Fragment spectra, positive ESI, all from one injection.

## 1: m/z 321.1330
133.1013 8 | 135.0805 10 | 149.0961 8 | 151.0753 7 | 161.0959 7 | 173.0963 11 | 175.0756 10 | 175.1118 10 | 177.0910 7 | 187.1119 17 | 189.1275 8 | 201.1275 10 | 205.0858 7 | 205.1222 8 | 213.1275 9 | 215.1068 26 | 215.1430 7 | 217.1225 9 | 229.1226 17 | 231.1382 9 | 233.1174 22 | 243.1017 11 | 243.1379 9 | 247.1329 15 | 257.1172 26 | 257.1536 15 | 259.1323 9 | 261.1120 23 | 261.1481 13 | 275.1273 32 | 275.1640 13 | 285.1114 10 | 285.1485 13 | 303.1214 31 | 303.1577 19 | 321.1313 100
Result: Mass differences fit CH2O2 to 275.1273, C2H4O2 to 261.1120, CH2O2 + H2O to 257.1172, C2H2O3 to 247.1329. Fragments with one fitting formula: 135.0805 C9H11O+, 133.1013 C10H13+. Observed at 13.6 min.

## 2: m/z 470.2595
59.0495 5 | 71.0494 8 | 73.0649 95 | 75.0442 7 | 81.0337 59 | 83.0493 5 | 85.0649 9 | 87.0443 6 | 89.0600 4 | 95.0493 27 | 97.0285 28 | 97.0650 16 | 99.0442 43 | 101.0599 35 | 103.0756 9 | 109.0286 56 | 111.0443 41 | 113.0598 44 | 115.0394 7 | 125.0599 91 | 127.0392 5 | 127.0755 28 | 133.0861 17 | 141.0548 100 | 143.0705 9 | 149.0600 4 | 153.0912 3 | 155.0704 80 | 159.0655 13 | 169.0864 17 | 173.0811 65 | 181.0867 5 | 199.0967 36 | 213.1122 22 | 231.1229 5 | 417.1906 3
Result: Best ion formula, uncertain: C20H40NO11+. (p = 0.83). Observed at 13.9 min.
Peak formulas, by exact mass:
  231.1229: C11H19O5+
  213.1122: C11H17O4+
  199.0967: C10H15O4+
  181.0867: C10H13O3+
  173.0811: C8H13O4+
  169.0864: C9H13O3+
  159.0655: C7H11O4+
  155.0704: C8H11O3+
  143.0705: C7H11O3+
  141.0548: C7H9O3+
  133.0861: C6H13O3+
  127.0755: C7H11O2+
  127.0392: C6H7O3+
  125.0599: C7H9O2+
  115.0394: C5H7O3+
  113.0598: C6H9O2+
  111.0443: C6H7O2+
  109.0286: C6H5O2+
  103.0756: C5H11O2+
  101.0599: C5H9O2+
  99.0442: C5H7O2+
  97.0650: C6H9O+
  97.0285: C5H5O2+
  95.0493: C6H7O+
  89.0600: C4H9O2+
  87.0443: C4H7O2+
  85.0649: C5H9O+
  83.0493: C5H7O+
  81.0337: C5H5O+
  75.0442: C3H7O2+
  73.0649: C4H9O+
  71.0494: C4H7O+
  59.0495: C3H7O+

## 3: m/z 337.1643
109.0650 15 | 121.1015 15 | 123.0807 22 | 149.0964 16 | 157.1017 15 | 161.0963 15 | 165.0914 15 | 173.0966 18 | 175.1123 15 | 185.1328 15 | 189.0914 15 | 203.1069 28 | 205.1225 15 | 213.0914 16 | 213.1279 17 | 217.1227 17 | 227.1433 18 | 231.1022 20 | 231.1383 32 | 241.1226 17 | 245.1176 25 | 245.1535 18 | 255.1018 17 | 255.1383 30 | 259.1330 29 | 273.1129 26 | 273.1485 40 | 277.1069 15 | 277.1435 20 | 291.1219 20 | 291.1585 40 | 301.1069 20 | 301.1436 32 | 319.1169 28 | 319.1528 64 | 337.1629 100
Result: Mass differences fit 2 H2O to 301.1436, CH2O2 to 291.1585, C2H6O to 291.1219, CH2O2 + H2O to 273.1485. Fragments with one fitting formula: 157.1017 C12H13+, 149.0964 C10H13O+, 123.0807 C8H11O+, 121.1015 C9H13+, 109.0650 C7H9O+. Observed at 14.1 min.

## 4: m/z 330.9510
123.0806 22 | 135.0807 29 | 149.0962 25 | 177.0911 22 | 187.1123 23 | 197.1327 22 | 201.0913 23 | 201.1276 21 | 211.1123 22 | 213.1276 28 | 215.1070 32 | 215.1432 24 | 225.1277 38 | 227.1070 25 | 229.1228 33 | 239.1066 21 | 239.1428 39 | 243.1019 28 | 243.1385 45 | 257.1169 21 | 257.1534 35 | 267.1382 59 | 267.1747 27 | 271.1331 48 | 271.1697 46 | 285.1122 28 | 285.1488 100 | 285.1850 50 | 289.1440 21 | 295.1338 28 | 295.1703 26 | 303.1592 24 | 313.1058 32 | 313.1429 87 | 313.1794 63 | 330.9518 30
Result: Fragments with one fitting formula: 123.0806 C8H11O+. Observed at 14.8 min.

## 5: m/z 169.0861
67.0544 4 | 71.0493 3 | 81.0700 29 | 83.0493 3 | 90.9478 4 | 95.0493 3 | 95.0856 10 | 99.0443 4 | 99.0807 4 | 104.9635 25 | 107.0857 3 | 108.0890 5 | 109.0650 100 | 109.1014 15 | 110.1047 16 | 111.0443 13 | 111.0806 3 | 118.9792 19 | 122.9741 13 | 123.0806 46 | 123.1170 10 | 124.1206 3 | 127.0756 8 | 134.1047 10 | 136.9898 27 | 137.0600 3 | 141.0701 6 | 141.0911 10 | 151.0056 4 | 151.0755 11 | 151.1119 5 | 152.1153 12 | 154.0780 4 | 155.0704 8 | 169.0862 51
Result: Likely formula C9H12O3 ([M+H]+, ion C9H13O3+). (p = 0.81). Observed at 14.9 min.
Peak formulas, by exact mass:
  169.0862: C9H13O3+ (precursor)
  155.0704: C8H11O3+ (CH2 lost)
  151.0755: C9H11O2+ (H2O lost)
  141.0911: C8H13O2+ (CO lost)
  127.0756: C7H11O2+ (C2H2O lost)
  123.0806: C8H11O+ (CH2O2 lost)
  111.0443: C6H7O2+ (C3H6O lost)
  109.0650: C7H9O+ (C2H4O2 lost)
  99.0807: C6H11O+ (C3H2O2 lost)
  99.0443: C5H7O2+ (C4H6O lost)
  95.0856: C7H11+ (C2H2O3 lost)
  81.0700: C6H9+ (C3H4O3 lost)
  67.0544: C5H7+

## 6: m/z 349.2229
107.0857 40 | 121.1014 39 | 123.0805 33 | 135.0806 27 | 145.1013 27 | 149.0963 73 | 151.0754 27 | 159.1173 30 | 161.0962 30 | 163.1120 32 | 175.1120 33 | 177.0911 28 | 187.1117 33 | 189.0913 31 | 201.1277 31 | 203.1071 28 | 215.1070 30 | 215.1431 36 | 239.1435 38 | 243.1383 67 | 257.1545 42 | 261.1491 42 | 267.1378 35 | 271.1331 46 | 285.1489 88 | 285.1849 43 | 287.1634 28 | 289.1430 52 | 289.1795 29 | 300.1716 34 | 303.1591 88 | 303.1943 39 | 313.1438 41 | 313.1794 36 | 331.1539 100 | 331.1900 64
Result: Fragments with one fitting formula: 149.0963 C10H13O+, 145.1013 C11H13+, 135.0806 C9H11O+, 123.0805 C8H11O+, 121.1014 C9H13+, 107.0857 C8H11+. Observed at 15.1 min.

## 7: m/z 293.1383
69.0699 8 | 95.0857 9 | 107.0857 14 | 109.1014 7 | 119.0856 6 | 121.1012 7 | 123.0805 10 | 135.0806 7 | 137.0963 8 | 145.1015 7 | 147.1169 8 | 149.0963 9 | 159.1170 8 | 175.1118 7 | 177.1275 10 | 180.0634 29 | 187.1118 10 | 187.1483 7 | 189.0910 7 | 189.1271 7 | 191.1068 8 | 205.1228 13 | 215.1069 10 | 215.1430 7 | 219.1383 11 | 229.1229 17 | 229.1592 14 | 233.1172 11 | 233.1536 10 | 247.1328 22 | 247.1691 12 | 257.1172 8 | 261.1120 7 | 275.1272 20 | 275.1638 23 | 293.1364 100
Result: Mass differences fit H2O to 275.1272, CH2O2 to 247.1328, CH2O2 + H2O to 229.1229, C2H2O3 to 219.1383. Fragments with one fitting formula: 159.1170 C12H15+, 149.0963 C10H13O+, 147.1169 C11H15+, 145.1015 C11H13+, 137.0963 C9H13O+, 135.0806 C9H11O+, 123.0805 C8H11O+, 121.1012 C9H13+, 119.0856 C9H11+, 109.1014 C8H13+, 107.0857 C8H11+, 95.0857 C7H11+, 69.0699 C5H9+. Observed at 15.6 min.

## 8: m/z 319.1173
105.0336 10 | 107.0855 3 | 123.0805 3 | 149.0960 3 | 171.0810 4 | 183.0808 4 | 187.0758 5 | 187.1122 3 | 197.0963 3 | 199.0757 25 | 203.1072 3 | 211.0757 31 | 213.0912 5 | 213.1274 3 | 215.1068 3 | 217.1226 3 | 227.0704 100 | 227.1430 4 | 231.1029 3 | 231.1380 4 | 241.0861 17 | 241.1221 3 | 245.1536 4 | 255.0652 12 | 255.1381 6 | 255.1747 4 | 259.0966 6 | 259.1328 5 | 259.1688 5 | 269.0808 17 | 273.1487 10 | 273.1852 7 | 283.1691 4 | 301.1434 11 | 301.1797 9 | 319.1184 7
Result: Likely formula C17H18O6 ([M+H]+, ion C17H19O6+). (p = 0.71). Observed at 15.7 min.
Peak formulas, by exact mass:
  319.1184: C17H19O6+ (precursor)
  269.0808: C16H13O4+ (CH6O2 lost)
  259.0966: C15H15O4+ (C2H4O2 lost)
  255.0652: C15H11O4+ (C2H8O2 lost)
  241.0861: C15H13O3+ (C2H6O3 lost)
  227.0704: C14H11O3+ (C3H8O3 lost)
  213.0912: C14H13O2+
  211.0757: C14H11O2+
  199.0757: C13H11O2+
  187.0758: C12H11O2+
  105.0336: C7H5O+

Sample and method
Mass spectrometer: Q Exactive HF
Run details: method: LC-HRMS Q Exactive HF, positive mode; setting: river, Luxembourg monitoring; extract: solid-phase extraction (HLB disk), acetonitrile/water 10:90; material: river surface water
Dataset: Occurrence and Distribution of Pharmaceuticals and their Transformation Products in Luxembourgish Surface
